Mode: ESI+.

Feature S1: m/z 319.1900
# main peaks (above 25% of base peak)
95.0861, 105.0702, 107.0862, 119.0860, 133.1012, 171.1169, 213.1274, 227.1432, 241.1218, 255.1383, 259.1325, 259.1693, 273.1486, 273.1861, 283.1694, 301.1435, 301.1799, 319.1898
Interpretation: The ion is C19H27O4+. Elutes at 13.4 min.
Peak formulas, by exact mass: m/z 95.0861 C7H11+ | m/z 105.0702 C8H9+ | m/z 107.0862 C8H11+ | m/z 119.0860 C9H11+ | m/z 171.1169 C13H15+ | m/z 213.1274 C15H17O+ | m/z 227.1432 C16H19O+ loss of C3H8O3 | m/z 241.1218 C16H17O2+ loss of C3H10O2 | m/z 255.1383 C17H19O2+ loss of C2H8O2 | m/z 259.1325 C16H19O3+ loss of C3H8O | m/z 259.1693 C17H23O2+ loss of C2H4O2 | m/z 273.1486 C17H21O3+ loss of C2H6O | m/z 283.1694 C19H23O2+ loss of 2 H2O | m/z 301.1799 C19H25O3+ loss of H2O | m/z 319.1898 C19H27O4+ precursor

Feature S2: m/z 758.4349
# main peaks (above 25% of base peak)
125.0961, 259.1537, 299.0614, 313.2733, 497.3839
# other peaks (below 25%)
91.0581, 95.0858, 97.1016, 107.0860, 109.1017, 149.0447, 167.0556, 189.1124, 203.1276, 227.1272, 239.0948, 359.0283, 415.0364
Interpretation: C35H68NO14S+; most likely C35H64O14S as [M+NH4]+. No structure assigned. Likely class: Glycerolipids. Elutes at 12.6 min.
Peak formulas, by exact mass: m/z 91.0581 C4H11S+ | m/z 95.0858 C7H11+ | m/z 97.1016 C7H13+ | m/z 107.0860 C8H11+ | m/z 109.1017 C8H13+ | m/z 125.0961 C8H13O+ | m/z 149.0447 C5H9O5+ | m/z 167.0556 C5H11O6+ | m/z 189.1124 C9H17O4+ | m/z 203.1276 C10H19O4+ | m/z 227.1272 C12H19O4+ | m/z 239.0948 C9H19O5S+ | m/z 259.1537 C13H23O5+ | m/z 299.0614 C9H15O11+ | m/z 313.2733 C19H37O3+ | m/z 359.0283 C10H15O12S+ | m/z 497.3839 C29H53O6+

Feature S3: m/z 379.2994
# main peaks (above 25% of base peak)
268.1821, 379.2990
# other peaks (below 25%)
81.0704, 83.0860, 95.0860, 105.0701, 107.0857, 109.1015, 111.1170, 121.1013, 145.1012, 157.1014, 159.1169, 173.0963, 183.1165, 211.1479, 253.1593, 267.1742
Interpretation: Tentative composition C27H39O+. This spectrum alone may not be enough to confirm it. Elutes at 12.8 min.
Peak formulas, by exact mass: m/z 81.0704 C6H9+ | m/z 83.0860 C6H11+ | m/z 95.0860 C7H11+ | m/z 105.0701 C8H9+ | m/z 107.0857 C8H11+ | m/z 109.1015 C8H13+ | m/z 111.1170 C8H15+ | m/z 145.1012 C11H13+ | m/z 157.1014 C12H13+ | m/z 159.1169 C12H15+ | m/z 173.0963 C12H13O+ | m/z 183.1165 C14H15+ | m/z 211.1479 C16H19+ | m/z 253.1593 C18H21O+ | m/z 267.1742 C19H23O+ | m/z 268.1821 C19H24O+• | m/z 379.2990 C27H39O+ precursor

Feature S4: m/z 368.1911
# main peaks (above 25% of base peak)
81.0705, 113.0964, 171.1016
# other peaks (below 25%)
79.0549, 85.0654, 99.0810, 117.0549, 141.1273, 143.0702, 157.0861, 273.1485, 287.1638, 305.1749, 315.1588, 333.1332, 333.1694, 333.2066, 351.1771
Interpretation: C15H30NO9+; most likely C15H26O9 as [M+NH4]+. No structure assigned. Elutes at 13.5 min.
Structure candidates for C15H26O9 [M+NH4]+, most likely first: 0.13 2,2-bis(ethoxycarbonyloxymethyl)butyl ethyl carbonate, CCOC(=O)OCC(CC)(COC(=O)OCC)COC(=O)OCC | 0.87 not listed
Peak formulas, by exact mass: m/z 79.0549 C6H7+ | m/z 81.0705 C6H9+ | m/z 85.0654 C5H9O+ | m/z 99.0810 C6H11O+ | m/z 113.0964 C7H13O+ | m/z 117.0549 C5H9O3+ | m/z 141.1273 C9H17O+ | m/z 143.0702 C7H11O3+ | m/z 157.0861 C8H13O3+ | m/z 171.1016 C9H15O3+

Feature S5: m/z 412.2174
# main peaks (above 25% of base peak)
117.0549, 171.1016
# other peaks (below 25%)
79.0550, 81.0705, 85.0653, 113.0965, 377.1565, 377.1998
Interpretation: C17H34NO10+; most likely C17H30O10 as [M+NH4]+. No structure assigned. Elutes at 13.5 min.
Peak formulas, by exact mass: m/z 81.0705 C6H9+ | m/z 85.0653 C5H9O+ | m/z 113.0965 C7H13O+ | m/z 117.0549 C5H9O3+ | m/z 171.1016 C9H15O3+

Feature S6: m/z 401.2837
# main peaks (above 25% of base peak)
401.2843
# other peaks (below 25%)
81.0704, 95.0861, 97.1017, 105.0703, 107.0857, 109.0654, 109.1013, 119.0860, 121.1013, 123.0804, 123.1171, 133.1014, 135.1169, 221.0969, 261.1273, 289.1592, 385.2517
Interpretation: Fragments with one fitting formula: 135.1169 C10H15+, 123.1171 C9H15+, 123.0804 C8H11O+, 119.0860 C9H11+, 109.1013 C8H13+, 107.0857 C8H11+, 105.0703 C8H9+, 95.0861 C7H11+. Elutes at 12.1 min.

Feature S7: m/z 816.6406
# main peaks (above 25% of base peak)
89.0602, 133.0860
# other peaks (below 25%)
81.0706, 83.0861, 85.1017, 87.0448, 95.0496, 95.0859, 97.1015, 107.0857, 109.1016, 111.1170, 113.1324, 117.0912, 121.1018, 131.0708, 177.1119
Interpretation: Tentatively CCCCCCCCCCCCCOCCOCCOCCOCCOCCOCCOCCOCCOCCOCCOCCOCCOCCCCC or a related isomer (C42H86O13, [M+NH4]+). Likely class: Organooxygen compounds. Elutes at 12.3 min.
Peak formulas, by exact mass: m/z 83.0861 C6H11+ | m/z 85.1017 C6H13+ | m/z 87.0448 C4H7O2+ | m/z 89.0602 C4H9O2+ | m/z 95.0859 C7H11+ | m/z 97.1015 C7H13+ | m/z 109.1016 C8H13+ | m/z 111.1170 C8H15+ | m/z 117.0912 C6H13O2+ | m/z 177.1119 C8H17O4+

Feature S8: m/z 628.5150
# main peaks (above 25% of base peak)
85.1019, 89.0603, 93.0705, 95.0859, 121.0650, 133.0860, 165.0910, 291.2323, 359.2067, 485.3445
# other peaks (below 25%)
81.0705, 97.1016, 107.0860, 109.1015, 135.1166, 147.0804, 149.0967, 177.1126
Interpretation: Tentatively CCCCCCCCCCCCCCCCCCc1ccc(OCCOCCOCCOCCOCCOCCO)cc1 or a related isomer (C36H66O7, [M+NH4]+). Elutes at 12.5 min.
Structure candidates for C36H66O7 [M+NH4]+, most likely first: 0.32 CCCCCCCCCCCCCCCCCCc1ccc(OCCOCCOCCOCCOCCOCCO)cc1 | 0.68 not listed
Peak formulas, by exact mass: m/z 81.0705 C6H9+ | m/z 85.1019 C6H13+ | m/z 93.0705 C7H9+ | m/z 95.0859 C7H11+ | m/z 97.1016 C7H13+ | m/z 107.0860 C8H11+ | m/z 109.1015 C8H13+ | m/z 121.0650 C8H9O+ | m/z 135.1166 C10H15+ | m/z 147.0804 C10H11O+ | m/z 149.0967 C10H13O+ | m/z 165.0910 C10H13O2+ | m/z 291.2323 C19H31O2+ | m/z 359.2067 C18H31O7+

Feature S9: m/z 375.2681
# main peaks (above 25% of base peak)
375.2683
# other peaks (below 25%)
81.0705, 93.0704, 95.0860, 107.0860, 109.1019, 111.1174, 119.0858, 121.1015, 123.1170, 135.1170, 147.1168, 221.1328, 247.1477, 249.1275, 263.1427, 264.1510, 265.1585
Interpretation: Tentative composition C27H35O+. Elutes at 12.0 min.
Peak formulas, by exact mass: m/z 81.0705 C6H9+ | m/z 93.0704 C7H9+ | m/z 95.0860 C7H11+ | m/z 107.0860 C8H11+ | m/z 109.1019 C8H13+ | m/z 111.1174 C8H15+ | m/z 119.0858 C9H11+ | m/z 123.1170 C9H15+ | m/z 135.1170 C10H15+ | m/z 147.1168 C11H15+ | m/z 221.1328 C17H17+ | m/z 247.1477 C19H19+ | m/z 249.1275 C18H17O+ | m/z 263.1427 C19H19O+ | m/z 264.1510 C19H20O+• | m/z 265.1585 C19H21O+ | m/z 375.2683 C27H35O+ precursor

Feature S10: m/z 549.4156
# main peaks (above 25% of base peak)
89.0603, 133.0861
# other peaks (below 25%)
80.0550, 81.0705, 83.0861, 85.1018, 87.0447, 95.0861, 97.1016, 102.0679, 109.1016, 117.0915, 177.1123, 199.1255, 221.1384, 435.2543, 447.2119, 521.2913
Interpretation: Fragments with one fitting formula: 117.0915 C6H13O2+, 109.1016 C8H13+, 97.1016 C7H13+. Elutes at 12.2 min.

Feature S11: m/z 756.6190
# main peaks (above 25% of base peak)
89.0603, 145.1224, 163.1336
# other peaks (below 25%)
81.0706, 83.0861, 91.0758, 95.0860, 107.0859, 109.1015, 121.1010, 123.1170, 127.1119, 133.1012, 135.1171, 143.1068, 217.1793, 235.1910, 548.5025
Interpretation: Fragments with one fitting formula: 145.1224 C8H17O2+, 143.1068 C8H15O2+, 135.1171 C10H15+, 127.1119 C8H15O+, 123.1170 C9H15+, 109.1015 C8H13+, 107.0859 C8H11+, 95.0860 C7H11+, 91.0758 C4H11O2+. Elutes at 12.1 min.

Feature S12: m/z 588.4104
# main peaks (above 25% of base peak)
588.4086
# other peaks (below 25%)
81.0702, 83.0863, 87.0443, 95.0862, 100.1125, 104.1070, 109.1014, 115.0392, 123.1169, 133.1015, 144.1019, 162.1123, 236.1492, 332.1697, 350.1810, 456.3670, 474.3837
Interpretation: Tentative composition C31H58NO9+. Elutes at 12.7 min.
Peak formulas, by exact mass: m/z 81.0702 C6H9+ | m/z 83.0863 C6H11+ | m/z 87.0443 C4H7O2+ | m/z 95.0862 C7H11+ | m/z 100.1125 C6H14N+ | m/z 104.1070 C5H14NO+ | m/z 109.1014 C8H13+ | m/z 115.0392 C5H7O3+ | m/z 123.1169 C9H15+ | m/z 144.1019 C7H14NO2+ | m/z 162.1123 C7H16NO3+ | m/z 236.1492 C10H22NO5+ | m/z 332.1697 C15H26NO7+ | m/z 350.1810 C15H28NO8+ | m/z 588.4086 C31H58NO9+ precursor

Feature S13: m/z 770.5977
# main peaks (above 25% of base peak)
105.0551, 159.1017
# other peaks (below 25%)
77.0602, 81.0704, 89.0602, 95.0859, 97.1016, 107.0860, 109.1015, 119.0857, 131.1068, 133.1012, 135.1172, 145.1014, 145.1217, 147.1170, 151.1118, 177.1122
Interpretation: Fragments with one fitting formula: 159.1017 C8H15O3+, 151.1118 C10H15O+, 147.1170 C11H15+, 145.1014 C11H13+, 135.1172 C10H15+, 131.1068 C7H15O2+, 119.0857 C9H11+, 109.1015 C8H13+, 107.0860 C8H11+, 105.0551 C4H9O3+, 97.1016 C7H13+, 95.0859 C7H11+, 89.0602 C4H9O2+. Elutes at 11.7 min.

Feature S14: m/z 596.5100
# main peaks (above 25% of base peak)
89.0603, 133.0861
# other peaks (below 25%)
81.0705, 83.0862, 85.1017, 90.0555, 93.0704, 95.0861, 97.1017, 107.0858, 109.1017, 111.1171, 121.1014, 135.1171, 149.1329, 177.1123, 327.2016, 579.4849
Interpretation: Tentatively CCCCCCCCCCCCCCCCCCOCCOCCOCCOCCOCCOCCOCCO or a related isomer (C32H66O8, [M+NH4]+). Likely class: Organooxygen compounds. Elutes at 12.4 min.
Structure candidates for C32H66O8 [M+NH4]+, most likely first: 0.55 CCCCCCCCCCCCCCCCCCOCCOCCOCCOCCOCCOCCOCCO | 0.45 not listed
Peak formulas, by exact mass: m/z 81.0705 C6H9+ | m/z 83.0862 C6H11+ | m/z 85.1017 C6H13+ | m/z 93.0704 C7H9+ | m/z 95.0861 C7H11+ | m/z 97.1017 C7H13+ | m/z 107.0858 C8H11+ | m/z 109.1017 C8H13+ | m/z 111.1171 C8H15+ | m/z 135.1171 C10H15+ | m/z 149.1329 C11H17+ | m/z 327.2016 C14H31O8+ | m/z 579.4849 C32H67O8+ loss of NH3

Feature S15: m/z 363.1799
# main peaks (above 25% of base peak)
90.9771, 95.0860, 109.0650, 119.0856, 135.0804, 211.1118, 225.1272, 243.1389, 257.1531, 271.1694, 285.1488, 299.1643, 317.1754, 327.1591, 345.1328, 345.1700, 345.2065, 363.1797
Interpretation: C20H27O6+; most likely C20H26O6 as [M+H]+. No structure assigned. Elutes at 13.8 min.
Peak formulas, by exact mass: m/z 95.0860 C7H11+ | m/z 109.0650 C7H9O+ | m/z 119.0856 C9H11+ | m/z 211.1118 C15H15O+ | m/z 225.1272 C16H17O+ | m/z 243.1389 C16H19O2+ | m/z 257.1531 C17H21O2+ | m/z 271.1694 C18H23O2+ loss of C2H4O4 | m/z 285.1488 C18H21O3+ loss of C2H6O3 | m/z 299.1643 C19H23O3+ loss of CH2O2 + H2O | m/z 317.1754 C19H25O4+ loss of CH2O2 | m/z 327.1591 C20H23O4+ loss of 2 H2O | m/z 345.1700 C20H25O5+ loss of H2O | m/z 363.1797 C20H27O6+ precursor

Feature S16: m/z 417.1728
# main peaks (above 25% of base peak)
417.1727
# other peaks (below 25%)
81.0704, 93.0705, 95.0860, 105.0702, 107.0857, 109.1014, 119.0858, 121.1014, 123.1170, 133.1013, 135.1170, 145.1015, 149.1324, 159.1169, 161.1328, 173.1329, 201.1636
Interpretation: C17H30NaO10+; most likely C17H30O10 as [M+Na]+. No structure assigned. This ion alone may not settle the call. Elutes at 12.6 min.
Peak formulas, by exact mass: m/z 81.0704 C6H9+ | m/z 93.0705 C7H9+ | m/z 95.0860 C7H11+ | m/z 105.0702 C8H9+ | m/z 107.0857 C8H11+ | m/z 109.1014 C8H13+ | m/z 119.0858 C9H11+ | m/z 123.1170 C9H15+ | m/z 135.1170 C10H15+ | m/z 145.1015 C11H13+ | m/z 149.1324 C11H17+ | m/z 159.1169 C12H15+ | m/z 161.1328 C12H17+ | m/z 173.1329 C13H17+ | m/z 201.1636 C15H21+ | m/z 417.1727 C17H30NaO10+ precursor

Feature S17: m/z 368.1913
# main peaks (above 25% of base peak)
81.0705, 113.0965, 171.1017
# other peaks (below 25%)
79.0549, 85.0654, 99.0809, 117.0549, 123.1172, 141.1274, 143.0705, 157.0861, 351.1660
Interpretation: C15H30NO9+; most likely C15H26O9 as [M+NH4]+. No structure assigned. Elutes at 12.0 min.
Structure candidates for C15H26O9 [M+NH4]+, most likely first: 0.14 2,2-bis(ethoxycarbonyloxymethyl)butyl ethyl carbonate, CCOC(=O)OCC(CC)(COC(=O)OCC)COC(=O)OCC | 0.86 not listed
Peak formulas, by exact mass: m/z 79.0549 C6H7+ | m/z 81.0705 C6H9+ | m/z 85.0654 C5H9O+ | m/z 99.0809 C6H11O+ | m/z 113.0965 C7H13O+ | m/z 117.0549 C5H9O3+ | m/z 123.1172 C9H15+ | m/z 141.1274 C9H17O+ | m/z 143.0705 C7H11O3+ | m/z 157.0861 C8H13O3+ | m/z 171.1017 C9H15O3+

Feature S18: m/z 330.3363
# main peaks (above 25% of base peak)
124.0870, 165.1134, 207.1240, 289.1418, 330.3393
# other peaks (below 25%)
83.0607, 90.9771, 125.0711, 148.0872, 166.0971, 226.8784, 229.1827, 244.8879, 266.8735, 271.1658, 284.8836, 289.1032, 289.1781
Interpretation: Tentative composition C20H44NO2+. This spectrum alone may not be enough to confirm it. Elutes at 13.1 min.

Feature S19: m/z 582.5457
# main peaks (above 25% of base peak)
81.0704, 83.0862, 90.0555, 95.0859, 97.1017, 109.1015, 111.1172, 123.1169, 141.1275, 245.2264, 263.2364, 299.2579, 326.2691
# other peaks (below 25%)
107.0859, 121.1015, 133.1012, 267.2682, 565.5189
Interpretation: Tentative composition C36H72NO4+. This spectrum alone may not be enough to confirm it. Elutes at 12.9 min.
Peak formulas, by exact mass: m/z 81.0704 C6H9+ | m/z 83.0862 C6H11+ | m/z 95.0859 C7H11+ | m/z 97.1017 C7H13+ | m/z 107.0859 C8H11+ | m/z 109.1015 C8H13+ | m/z 111.1172 C8H15+ | m/z 123.1169 C9H15+ | m/z 141.1275 C9H17O+ | m/z 245.2264 C18H29+ | m/z 263.2364 C18H31O+ | m/z 267.2682 C18H35O+ | m/z 299.2579 C18H35O3+ | m/z 326.2691 C19H36NO3+ | m/z 565.5189 C36H69O4+ loss of NH3

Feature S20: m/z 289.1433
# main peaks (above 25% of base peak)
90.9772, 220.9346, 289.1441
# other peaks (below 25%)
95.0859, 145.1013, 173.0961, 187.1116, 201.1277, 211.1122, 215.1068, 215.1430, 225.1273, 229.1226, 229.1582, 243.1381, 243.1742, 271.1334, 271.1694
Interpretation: The ion is C17H21O4+. Some main peaks are unassigned, so the spectrum may be mixed. Elutes at 14.6 min.

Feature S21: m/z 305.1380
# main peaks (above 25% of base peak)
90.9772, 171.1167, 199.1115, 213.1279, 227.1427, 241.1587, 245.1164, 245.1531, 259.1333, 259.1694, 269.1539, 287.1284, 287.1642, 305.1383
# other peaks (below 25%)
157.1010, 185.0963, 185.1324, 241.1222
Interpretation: Losses from the precursor: H2O to 287.1284, CH2O2 to 259.1333, C2H4O2 to 245.1164, CH2O2 + H2O to 241.1222. Fragments with one fitting formula: 171.1167 C13H15+, 157.1010 C12H13+. Elutes at 14.1 min.

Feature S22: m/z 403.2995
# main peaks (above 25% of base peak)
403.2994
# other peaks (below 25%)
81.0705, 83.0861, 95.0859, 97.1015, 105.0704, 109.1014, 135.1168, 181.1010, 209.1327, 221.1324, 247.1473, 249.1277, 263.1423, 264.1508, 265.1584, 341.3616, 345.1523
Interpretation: Fragments with one fitting formula: 135.1168 C10H15+, 109.1014 C8H13+, 97.1015 C7H13+, 95.0859 C7H11+. Elutes at 12.7 min.

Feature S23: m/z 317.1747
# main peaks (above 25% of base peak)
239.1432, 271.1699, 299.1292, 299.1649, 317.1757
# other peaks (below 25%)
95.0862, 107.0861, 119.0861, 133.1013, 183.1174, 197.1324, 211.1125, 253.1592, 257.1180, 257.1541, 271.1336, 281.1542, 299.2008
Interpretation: C19H25O4+; most likely C19H24O4 as [M+H]+. No structure assigned. Elutes at 14.9 min.
Peak formulas, by exact mass: m/z 95.0862 C7H11+ | m/z 107.0861 C8H11+ | m/z 119.0861 C9H11+ | m/z 183.1174 C14H15+ | m/z 197.1324 C15H17+ | m/z 211.1125 C15H15O+ | m/z 239.1432 C17H19O+ loss of C2H6O3 | m/z 253.1592 C18H21O+ loss of CH2O2 + H2O | m/z 257.1180 C16H17O3+ loss of C3H8O | m/z 257.1541 C17H21O2+ loss of C2H4O2 | m/z 271.1336 C17H19O3+ loss of C2H6O | m/z 271.1699 C18H23O2+ loss of CH2O2 | m/z 281.1542 C19H21O2+ loss of 2 H2O | m/z 299.1649 C19H23O3+ loss of H2O | m/z 317.1757 C19H25O4+ precursor

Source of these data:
Source given for the study: environmental samples
Mass spectrometer: Q Exactive
Preparation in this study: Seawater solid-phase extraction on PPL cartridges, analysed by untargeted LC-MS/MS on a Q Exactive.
Extract: PPL solid-phase extraction
Material: coastal sea water DOM
Study: Coastla Survey from Algoa Bay South Africa
Keywords: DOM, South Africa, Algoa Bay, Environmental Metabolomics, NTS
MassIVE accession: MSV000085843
